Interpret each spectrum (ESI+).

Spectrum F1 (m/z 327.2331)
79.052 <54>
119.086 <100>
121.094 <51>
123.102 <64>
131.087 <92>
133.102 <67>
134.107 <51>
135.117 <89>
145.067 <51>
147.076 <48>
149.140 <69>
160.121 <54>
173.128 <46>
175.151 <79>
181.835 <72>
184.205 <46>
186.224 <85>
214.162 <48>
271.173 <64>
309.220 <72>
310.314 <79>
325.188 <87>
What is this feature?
Best ion formula, uncertain: C22H31O2+. Eluted at 424 s.

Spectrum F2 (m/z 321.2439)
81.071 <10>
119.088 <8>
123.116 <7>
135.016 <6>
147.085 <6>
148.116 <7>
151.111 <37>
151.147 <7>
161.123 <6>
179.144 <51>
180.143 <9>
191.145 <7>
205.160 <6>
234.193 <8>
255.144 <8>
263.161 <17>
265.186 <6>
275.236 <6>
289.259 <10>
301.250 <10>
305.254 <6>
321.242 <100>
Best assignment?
The ion is C20H33O3+. This scan alone may not settle the call. Eluted at 434 s.

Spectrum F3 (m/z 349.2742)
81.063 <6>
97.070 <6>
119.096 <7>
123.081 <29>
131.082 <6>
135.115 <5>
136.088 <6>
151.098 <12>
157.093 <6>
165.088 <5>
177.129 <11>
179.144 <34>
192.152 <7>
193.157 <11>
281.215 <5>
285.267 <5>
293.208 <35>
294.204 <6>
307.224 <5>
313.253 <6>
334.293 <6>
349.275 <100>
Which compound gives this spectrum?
Best ion formula, uncertain: C22H37O3+. This scan alone may not settle the call. Eluted at 441 s.

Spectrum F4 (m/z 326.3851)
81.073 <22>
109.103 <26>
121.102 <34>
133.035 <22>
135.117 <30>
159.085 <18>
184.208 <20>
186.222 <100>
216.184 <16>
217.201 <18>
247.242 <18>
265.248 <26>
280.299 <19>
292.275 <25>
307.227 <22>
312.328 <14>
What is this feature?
Small ions: 121.102 C9H13+. Eluted at 423 s.

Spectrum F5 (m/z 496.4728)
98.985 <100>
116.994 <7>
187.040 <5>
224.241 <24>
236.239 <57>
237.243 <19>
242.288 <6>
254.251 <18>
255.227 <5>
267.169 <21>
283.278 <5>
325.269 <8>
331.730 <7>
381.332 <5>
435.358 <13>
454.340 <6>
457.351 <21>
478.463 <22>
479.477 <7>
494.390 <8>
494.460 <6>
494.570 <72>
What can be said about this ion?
The ion is C31H62NO3+. This scan alone may not settle the call. Much of the strong signal is not assigned to this ion. Eluted at 538 s.

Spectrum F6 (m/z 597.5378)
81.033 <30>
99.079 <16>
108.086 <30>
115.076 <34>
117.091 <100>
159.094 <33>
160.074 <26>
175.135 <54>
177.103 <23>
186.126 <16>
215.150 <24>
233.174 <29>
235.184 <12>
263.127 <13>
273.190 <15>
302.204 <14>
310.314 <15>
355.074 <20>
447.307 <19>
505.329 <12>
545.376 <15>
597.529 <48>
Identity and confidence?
Unassigned. Eluted at 561 s.

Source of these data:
Organism: Homo sapiens
Acquired on: maXis
Study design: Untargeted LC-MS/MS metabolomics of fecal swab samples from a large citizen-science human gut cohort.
Material: feces
Extract: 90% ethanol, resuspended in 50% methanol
Clinical group: unhealthy (not otherwise specified)
Dataset: AmericanGut3K dataset
